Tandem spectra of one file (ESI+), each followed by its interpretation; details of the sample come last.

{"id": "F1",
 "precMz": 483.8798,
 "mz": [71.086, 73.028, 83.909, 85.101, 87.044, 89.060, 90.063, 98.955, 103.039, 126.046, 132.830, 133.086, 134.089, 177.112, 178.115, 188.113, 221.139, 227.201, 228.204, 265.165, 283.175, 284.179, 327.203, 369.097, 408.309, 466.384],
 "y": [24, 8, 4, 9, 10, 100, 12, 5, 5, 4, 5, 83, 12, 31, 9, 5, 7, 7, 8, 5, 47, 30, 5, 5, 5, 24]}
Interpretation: Low-mass fragments fit 89.060 C4H9O2+, 87.044 C4H7O2+, 85.101 C6H13+, 73.028 C3H5O2+, 71.086 C5H11+. Formula: undetermined. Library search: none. The spectrum may be mixed. Observed at 854 s. CE 35.

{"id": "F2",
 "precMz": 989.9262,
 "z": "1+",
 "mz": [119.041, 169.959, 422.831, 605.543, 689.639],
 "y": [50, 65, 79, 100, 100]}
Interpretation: Best ion formula, uncertain: C63H122NO6+. What was isolated is the M+1 isotope of that ion. Observed at 854 s. CE 35.

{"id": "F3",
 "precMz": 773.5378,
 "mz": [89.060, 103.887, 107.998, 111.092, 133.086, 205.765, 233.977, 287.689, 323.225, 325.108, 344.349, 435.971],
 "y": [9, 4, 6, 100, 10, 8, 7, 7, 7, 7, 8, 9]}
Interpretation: Low-mass fragments fit 111.092 C6H11N2+, 89.060 C4H9O2+. Formula: undetermined. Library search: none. The spectrum may be mixed. Observed at 854 s. CE 35.

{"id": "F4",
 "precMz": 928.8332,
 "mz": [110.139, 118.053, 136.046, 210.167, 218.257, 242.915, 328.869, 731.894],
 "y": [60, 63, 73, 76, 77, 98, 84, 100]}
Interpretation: Best ion formula, uncertain: C59H110NO6+. Some main peaks are unassigned, so the spectrum may be mixed. Observed at 854 s. CE 35.

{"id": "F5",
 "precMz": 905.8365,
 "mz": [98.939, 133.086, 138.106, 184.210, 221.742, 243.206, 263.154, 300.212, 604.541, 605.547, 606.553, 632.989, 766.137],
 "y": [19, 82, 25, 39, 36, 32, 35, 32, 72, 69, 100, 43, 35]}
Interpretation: Composition C57H110NO6+; not identified further. What was isolated is the M+1 isotope of that ion. The spectrum may be mixed. Observed at 856 s. CE 35.

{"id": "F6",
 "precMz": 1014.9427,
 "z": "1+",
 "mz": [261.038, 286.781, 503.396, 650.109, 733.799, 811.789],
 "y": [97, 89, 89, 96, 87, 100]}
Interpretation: Best ion formula, uncertain: C65H124NO6+. Observed at 856 s. CE 35.

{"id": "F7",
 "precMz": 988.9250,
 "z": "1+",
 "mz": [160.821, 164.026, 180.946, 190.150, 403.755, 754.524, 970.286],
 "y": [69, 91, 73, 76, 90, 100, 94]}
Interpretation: Best ion formula, uncertain: C63H122NO6+. This scan alone may not settle the call. Some main peaks are unassigned, so the spectrum may be mixed. Observed at 857 s. CE 35.

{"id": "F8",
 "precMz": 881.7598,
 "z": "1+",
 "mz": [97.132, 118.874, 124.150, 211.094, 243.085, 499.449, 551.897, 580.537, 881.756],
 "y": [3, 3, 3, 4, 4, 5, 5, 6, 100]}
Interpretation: Composition C55H102NaO6+; not identified further. This scan alone may not settle the call. Observed at 858 s. CE 35.

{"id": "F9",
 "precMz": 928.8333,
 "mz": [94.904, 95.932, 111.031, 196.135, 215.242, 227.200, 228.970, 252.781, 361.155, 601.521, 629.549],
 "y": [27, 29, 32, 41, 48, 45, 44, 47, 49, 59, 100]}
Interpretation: Composition C59H110NO6+; not identified further. Observed at 858 s. CE 35.

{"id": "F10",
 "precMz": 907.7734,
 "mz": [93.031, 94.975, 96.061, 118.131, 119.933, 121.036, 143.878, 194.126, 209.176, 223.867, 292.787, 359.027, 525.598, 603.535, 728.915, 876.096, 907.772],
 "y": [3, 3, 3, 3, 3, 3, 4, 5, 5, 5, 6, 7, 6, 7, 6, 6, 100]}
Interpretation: Composition C57H104NaO6+; not identified further. This scan alone may not settle the call. Observed at 858 s. CE 35.

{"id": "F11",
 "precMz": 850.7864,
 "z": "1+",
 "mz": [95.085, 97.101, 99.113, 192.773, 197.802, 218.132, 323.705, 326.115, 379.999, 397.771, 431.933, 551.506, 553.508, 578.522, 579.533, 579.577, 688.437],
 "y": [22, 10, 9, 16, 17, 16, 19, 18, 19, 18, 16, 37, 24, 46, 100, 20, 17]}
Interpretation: Composition C53H104NO6+; not identified further. Observed at 858 s. CE 35.

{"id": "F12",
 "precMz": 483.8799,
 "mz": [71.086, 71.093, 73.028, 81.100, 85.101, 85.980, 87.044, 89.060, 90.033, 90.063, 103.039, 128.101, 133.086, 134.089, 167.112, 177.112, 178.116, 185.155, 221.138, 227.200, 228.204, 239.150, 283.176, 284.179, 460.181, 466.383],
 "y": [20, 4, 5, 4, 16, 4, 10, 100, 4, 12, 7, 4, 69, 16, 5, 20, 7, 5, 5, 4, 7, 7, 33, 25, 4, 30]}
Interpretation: Low-mass fragments fit 103.039 C4H7O3+, 89.060 C4H9O2+, 87.044 C4H7O2+, 85.101 C6H13+, 73.028 C3H5O2+, 71.086 C5H11+. Formula: undetermined. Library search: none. The spectrum may be mixed. Observed at 858 s. CE 35.

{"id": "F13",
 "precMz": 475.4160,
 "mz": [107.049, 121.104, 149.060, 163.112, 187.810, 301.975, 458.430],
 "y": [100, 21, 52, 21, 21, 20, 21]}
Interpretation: Low-mass fragments fit 163.112 C11H15O+, 107.049 C7H7O+. Formula: undetermined. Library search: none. Observed at 859 s. CE 35.

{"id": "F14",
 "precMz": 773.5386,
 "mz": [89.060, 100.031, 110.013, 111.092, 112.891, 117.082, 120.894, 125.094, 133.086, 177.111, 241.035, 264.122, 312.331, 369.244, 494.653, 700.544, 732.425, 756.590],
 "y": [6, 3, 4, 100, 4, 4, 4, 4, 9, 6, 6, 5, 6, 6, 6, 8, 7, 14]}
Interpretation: Low-mass fragments fit 111.092 C6H11N2+, 89.060 C4H9O2+. Formula: undetermined. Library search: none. Observed at 860 s. CE 35.

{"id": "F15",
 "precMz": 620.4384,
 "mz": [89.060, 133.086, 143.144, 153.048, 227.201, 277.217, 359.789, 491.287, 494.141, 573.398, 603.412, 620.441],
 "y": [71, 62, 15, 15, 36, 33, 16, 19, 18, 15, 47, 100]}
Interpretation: Mass differences fit NH3 to 603.412. Low-mass fragments fit 89.060 C4H9O2+. Formula: undetermined. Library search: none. Observed at 860 s. CE 35.

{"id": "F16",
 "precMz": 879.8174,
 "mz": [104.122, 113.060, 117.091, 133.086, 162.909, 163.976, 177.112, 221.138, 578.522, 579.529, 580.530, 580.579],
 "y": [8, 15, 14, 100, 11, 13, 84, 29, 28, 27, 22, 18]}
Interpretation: Best ion formula, uncertain: C55H108NO6+. What was isolated is the M+1 isotope of that ion. The spectrum may be mixed. Observed at 861 s. CE 35.

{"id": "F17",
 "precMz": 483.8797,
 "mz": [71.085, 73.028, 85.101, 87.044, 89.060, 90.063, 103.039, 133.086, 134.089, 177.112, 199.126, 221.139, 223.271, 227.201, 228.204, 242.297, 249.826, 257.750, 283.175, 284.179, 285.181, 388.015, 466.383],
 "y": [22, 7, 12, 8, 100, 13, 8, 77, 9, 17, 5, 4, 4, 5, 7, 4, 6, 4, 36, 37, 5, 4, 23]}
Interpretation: Low-mass fragments fit 103.039 C4H7O3+, 89.060 C4H9O2+, 87.044 C4H7O2+, 85.101 C6H13+, 73.028 C3H5O2+, 71.085 C5H11+. Formula: undetermined. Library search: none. The spectrum may be mixed. Observed at 862 s. CE 35.

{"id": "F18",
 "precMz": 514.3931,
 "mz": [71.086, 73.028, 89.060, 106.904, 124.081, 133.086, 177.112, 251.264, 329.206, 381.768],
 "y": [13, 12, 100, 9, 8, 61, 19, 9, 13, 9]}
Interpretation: C25H56NO9+; most likely C25H52O9 as [M+NH4]+. No structure assigned. This scan alone may not settle the call. Observed at 862 s. CE 35.
Assigned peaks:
  177.112 C8H17O4+
  89.060 C4H9O2+
  73.028 C3H5O2+
  71.086 C5H11+
Possible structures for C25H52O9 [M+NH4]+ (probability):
  CCCCCCCCCOCCOCCOCCOCCOCCOCCOCCOCCO, p=33%
  other, p=67%

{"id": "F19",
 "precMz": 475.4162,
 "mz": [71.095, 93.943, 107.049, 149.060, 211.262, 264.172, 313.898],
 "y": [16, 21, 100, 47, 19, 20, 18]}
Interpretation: Tentatively octadecyl 3-(3-tert-butyl-4-hydroxyphenyl)propanoate, CCCCCCCCCCCCCCCCCCOC(=O)CCc1ccc(O)c(C(C)(C)C)c1 or a related isomer (C31H54O3, [M+H]+). Likely class: Fatty Acyls. This scan alone may not settle the call. Observed at 862 s. CE 35.
Assigned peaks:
  264.172 C16H24O3+•
  149.060 C9H9O2+
  107.049 C7H7O+
Possible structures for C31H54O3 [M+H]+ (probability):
  octadecyl 3-(3-tert-butyl-4-hydroxyphenyl)propanoate, CCCCCCCCCCCCCCCCCCOC(=O)CCc1ccc(O)c(C(C)(C)C)c1, p=66%
  tetradecyl 3-(3,5-ditert-butyl-4-hydroxyphenyl)propanoate, CCCCCCCCCCCCCCOC(=O)CCc1cc(C(C)(C)C)c(O)c(C(C)(C)C)c1, p=4%
  other, p=30%

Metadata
Source: Homo sapiens
Mass spectrometer: Obitrap ID-X Tribrid
Material: tibial bone
Method: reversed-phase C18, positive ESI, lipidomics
Clinical group: deceased body donor
Decomposition stage: Fresh
Time: 2-10 days (fresh, pre-placement)
Study: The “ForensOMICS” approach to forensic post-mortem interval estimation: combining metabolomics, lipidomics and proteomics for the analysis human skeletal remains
